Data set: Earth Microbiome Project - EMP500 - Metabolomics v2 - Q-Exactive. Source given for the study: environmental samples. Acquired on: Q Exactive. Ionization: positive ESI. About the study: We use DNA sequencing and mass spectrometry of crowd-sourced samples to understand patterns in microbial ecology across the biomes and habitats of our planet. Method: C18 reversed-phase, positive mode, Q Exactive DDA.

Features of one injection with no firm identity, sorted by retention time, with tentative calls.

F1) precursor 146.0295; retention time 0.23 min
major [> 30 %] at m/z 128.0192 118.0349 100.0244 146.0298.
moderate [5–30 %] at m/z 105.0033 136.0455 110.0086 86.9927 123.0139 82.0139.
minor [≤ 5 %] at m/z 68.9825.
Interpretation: Reads as magnesium adduct ion (MgC3H8NO4+). (p = 0.95)

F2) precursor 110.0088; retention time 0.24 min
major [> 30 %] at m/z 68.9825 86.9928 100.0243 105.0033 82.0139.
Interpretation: Reads as magnesium adduct ion (MgC3H4NO2+). (p = 0.97)

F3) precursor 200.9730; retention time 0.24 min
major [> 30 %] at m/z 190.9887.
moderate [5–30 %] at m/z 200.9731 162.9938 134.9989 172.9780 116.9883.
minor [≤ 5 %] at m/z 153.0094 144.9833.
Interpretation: Reads as calcium adduct ion (CaC8H3NO3+). (p = 0.93)

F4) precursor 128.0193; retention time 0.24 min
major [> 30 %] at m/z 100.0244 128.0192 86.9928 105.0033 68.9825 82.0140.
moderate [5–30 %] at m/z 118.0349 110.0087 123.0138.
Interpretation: Reads as magnesium adduct ion (MgC3H6NO3+). (p = 0.73)

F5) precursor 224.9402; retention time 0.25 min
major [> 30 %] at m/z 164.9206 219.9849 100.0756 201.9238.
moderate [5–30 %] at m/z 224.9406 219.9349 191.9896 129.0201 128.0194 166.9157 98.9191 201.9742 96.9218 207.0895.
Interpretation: Likely inorganic or metal-containing ion. (p = 0.80)

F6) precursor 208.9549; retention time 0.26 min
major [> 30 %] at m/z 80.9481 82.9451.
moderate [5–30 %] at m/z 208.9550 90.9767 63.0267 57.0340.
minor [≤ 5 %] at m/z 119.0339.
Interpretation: Likely inorganic or metal-containing ion. (p = 0.80)

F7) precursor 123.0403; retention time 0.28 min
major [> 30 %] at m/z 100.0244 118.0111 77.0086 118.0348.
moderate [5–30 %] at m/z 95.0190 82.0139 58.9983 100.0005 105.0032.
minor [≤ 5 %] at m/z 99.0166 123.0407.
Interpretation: Reads as magnesium adduct ion (MgC4H7N2O+). This scan alone may not settle the call. (p = 0.87)

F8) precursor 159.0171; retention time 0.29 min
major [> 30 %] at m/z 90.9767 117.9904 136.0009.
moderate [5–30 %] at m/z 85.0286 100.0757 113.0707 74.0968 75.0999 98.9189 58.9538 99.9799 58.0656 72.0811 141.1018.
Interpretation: Low-mass fragments fit 85.0286 C4H5O2+.

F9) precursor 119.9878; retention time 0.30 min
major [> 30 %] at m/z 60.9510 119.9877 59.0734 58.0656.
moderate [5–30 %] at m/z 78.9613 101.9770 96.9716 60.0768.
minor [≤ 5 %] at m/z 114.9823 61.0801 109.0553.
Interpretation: Likely inorganic or metal-containing ion. (p = 0.80)

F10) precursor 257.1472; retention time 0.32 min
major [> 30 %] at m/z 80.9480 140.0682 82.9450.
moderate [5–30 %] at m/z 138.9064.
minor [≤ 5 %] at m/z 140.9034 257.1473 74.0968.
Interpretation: Best ion formula, uncertain: C10H22N2NaO4+. Some main peaks are unassigned, so the spectrum may be mixed.

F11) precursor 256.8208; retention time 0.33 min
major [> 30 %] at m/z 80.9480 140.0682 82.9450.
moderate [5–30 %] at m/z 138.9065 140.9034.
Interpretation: Likely inorganic or metal-containing ion. (p = 0.80)

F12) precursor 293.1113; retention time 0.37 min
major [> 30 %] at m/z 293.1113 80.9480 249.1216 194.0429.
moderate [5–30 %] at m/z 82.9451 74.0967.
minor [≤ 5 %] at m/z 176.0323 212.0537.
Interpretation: Mass differences fit CO2 to 249.1216. Low-mass fragments fit 74.0967 C4H12N+.

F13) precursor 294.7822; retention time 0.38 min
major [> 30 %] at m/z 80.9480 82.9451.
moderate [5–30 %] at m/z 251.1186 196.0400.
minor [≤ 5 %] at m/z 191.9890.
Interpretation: Likely inorganic or metal-containing ion. (p = 0.80)

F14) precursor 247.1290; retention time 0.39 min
major [> 30 %] at m/z 247.1288 [C10H19N2O5+ (precursor)] 201.1232 [C9H17N2O3+].
moderate [5–30 %] at m/z 200.9233 118.0863 [C5H12NO2+] 223.9393 218.9339 86.0965 [C5H12N+] 128.0192 219.0349.
minor [≤ 5 %] at m/z 100.0756 [C5H10NO+] 130.0974 84.0446 [C4H6NO+] 58.0656 [C3H8N+] 130.0168.
Interpretation: Best ion formula, uncertain: C10H19N2O5+. Class: Carboxylic acids and derivatives. (p = 0.68)

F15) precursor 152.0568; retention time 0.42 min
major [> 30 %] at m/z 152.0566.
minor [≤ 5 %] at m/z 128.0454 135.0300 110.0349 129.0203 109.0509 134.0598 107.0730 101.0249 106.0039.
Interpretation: Composition C5H6N5O+; not identified further.

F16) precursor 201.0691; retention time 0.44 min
major [> 30 %] at m/z 201.0692 [C8H13N2O2S+ (precursor)].
moderate [5–30 %] at m/z 186.0457 [C7H10N2O2S+•] 168.0352 [C7H8N2OS+•] 142.0560.
minor [≤ 5 %] at m/z 86.0965 [C5H12N+] 84.0809 [C5H10N+] 119.0191 72.0810 [C4H10N+] 190.9889 84.9597 158.1180 173.1291 186.1005 141.1022 [C7H13N2O+].
Interpretation: C8H13N2O2S+; most likely C8H12N2O2S as [M+H]+. No structure assigned. (p = 0.89)

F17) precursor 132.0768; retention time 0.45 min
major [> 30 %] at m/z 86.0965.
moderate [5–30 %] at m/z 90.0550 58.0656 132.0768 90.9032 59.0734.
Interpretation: Composition C4H10N3O2+; not identified further. Some main peaks are unassigned, so the spectrum may be mixed.

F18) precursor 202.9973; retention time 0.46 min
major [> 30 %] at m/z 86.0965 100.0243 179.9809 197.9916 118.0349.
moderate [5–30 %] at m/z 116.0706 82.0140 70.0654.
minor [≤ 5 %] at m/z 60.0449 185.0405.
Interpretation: No confident match or formula.

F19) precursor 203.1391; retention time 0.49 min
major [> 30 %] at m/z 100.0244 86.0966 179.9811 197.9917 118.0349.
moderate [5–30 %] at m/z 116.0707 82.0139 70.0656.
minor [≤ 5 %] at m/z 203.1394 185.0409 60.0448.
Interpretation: C9H19N2O3+; most likely C9H18N2O3 as [M+H]+. No structure assigned. Some main peaks are unassigned, so the spectrum may be mixed.

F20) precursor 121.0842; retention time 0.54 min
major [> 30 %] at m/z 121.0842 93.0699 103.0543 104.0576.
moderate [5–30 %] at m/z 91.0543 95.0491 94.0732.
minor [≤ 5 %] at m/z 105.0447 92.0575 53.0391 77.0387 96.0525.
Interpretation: Composition C8H10N+; not identified further. What was isolated is the M+1 isotope of that ion. (p = 0.98)

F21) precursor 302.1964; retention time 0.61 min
major [> 30 %] at m/z 102.0914 [C5H12NO+] 302.1963 [C15H28NO5+ (precursor)].
moderate [5–30 %] at m/z 123.1171 [C9H15+] 81.0700 [C6H9+] 84.0808 [C5H10N+] 202.1073 [C9H16NO4+] 62.0606 [C2H8NO+].
minor [≤ 5 %] at m/z 70.0654 [C4H8N+] 190.1289 252.0101 86.0966 97.0820 126.8273 65.0949.
Interpretation: Tentatively CC1(C)CC(OC(=O)CCC(=O)O)CC(C)(C)N1CCO (C15H27NO5, [M+H]+). (p = 0.62).
Candidates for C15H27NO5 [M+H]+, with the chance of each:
CC1(C)CC(OC(=O)CCC(=O)O)CC(C)(C)N1CCO: 0.62
CC1(C)CC(O)CC(C)(C)N1CCOC(=O)CCC(=O)O: 0.05
CCON1C(C)(C)CC(OC(=O)CCC(=O)O)CC1(C)C: 0.04
CC(O)N1C(C)(C)CC(OC(=O)CCC(=O)O)CC1(C)C: 0.03
other: 0.26

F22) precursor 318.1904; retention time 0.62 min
major [> 30 %] at m/z 318.1928 [C15H28NO6+ (precursor)] 115.0754 [C6H11O2+] 97.0649 [C6H9O+] 86.0965 [C5H12N+].
moderate [5–30 %] at m/z 69.0703 [C5H9+] 85.0286 [C4H5O2+] 60.0813 [C3H10N+] 157.0861 [C8H13O3+] 71.0494 [C4H7O+] 139.0755 [C8H11O2+] 72.0811 [C4H10N+] 185.1646 259.1189 189.1223.
Interpretation: Best ion formula, uncertain: C15H28NO6+. (p = 0.77)

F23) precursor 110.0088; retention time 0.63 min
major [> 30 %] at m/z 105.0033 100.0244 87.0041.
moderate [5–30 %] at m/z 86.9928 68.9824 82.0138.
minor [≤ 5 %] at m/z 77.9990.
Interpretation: Reads as magnesium adduct ion (MgC3H4NO2+). (p = 0.96)

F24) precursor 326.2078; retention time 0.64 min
major [> 30 %] at m/z 70.0655 [C4H8N+] 213.1233 [C10H17N2O3+] 86.0966 [C5H12N+] 183.1491 [C10H19N2O+] 211.1439 [C11H19N2O2+].
moderate [5–30 %] at m/z 116.0706 [C5H10NO2+] 121.0647 [C8H9O+] 84.0810 [C5H10N+] 126.0553 [C6H8NO2+] 129.1026 [C6H13N2O+] 326.2079 [C16H28N3O4+ (precursor)] 91.8665 136.0607 [C4H10NO4+].
minor [≤ 5 %] at m/z 85.9651.
Interpretation: [M+H]+ of C16H27N3O4; a weak lead is Ile-Pro-Pro, CCC(C)C(N)C(=O)N1CCCC1C(=O)N1CCCC1C(=O)O or something close to it. Class: Polypeptides. (p = 0.56).
Candidates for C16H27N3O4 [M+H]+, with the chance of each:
Ile-Pro-Pro, CCC(C)C(N)C(=O)N1CCCC1C(=O)N1CCCC1C(=O)O: 0.56
Leu-Pro-Pro, CC(C)CC(N)C(=O)N1CCCC1C(=O)N1CCCC1C(=O)O: 0.13
other: 0.31

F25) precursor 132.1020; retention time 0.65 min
major [> 30 %] at m/z 132.1019 [C6H14NO2+ (precursor)] 86.0965 [C5H12N+].
moderate [5–30 %] at m/z 90.9033 90.0550 [C3H8NO2+] 72.9374 90.9477 113.9638 122.0193 59.0734 58.0655 [C3H8N+] 99.0031.
minor [≤ 5 %] at m/z 108.9582 108.9136 73.0287 [C3H5O2+].
Interpretation: C6H14NO2+; most likely C6H13NO2 as [M+H]+. No structure assigned. Class: Carboxylic acids and derivatives. This scan alone may not settle the call. (p = 0.92).
Candidates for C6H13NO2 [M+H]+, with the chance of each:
2-(propan-2-ylamino)propanoic acid, CC(C)NC(C)C(=O)O: 0.23
Leucine, CC(C)CC(N)C(=O)O: 0.07
other: 0.70

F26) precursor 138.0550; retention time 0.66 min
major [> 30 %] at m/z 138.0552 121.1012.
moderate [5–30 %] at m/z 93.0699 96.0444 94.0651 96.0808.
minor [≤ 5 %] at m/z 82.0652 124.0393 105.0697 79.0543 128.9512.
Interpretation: Composition C7H8NO2+; not identified further.

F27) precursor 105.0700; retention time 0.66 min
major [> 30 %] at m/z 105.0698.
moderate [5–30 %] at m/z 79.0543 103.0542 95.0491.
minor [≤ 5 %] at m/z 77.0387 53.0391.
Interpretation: Composition C8H9+; not identified further. Possibly formed in the source.

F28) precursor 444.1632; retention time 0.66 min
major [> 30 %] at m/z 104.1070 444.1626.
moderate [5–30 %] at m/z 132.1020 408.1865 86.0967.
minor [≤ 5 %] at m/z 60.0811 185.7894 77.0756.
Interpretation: Tentative formulas, best first: C21H27NNaO8+ (score 0.28, explains 76%); C27H26NO3S+ (score 0.08, explains 76%). Low-mass fragments fit 132.1020 C6H14NO2+, 104.1070 C5H14NO+, 86.0967 C5H12N+.

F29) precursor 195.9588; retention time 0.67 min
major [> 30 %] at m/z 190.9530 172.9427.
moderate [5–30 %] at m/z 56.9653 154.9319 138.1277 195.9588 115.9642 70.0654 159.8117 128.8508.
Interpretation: Likely inorganic or metal-containing ion. (p = 0.80)
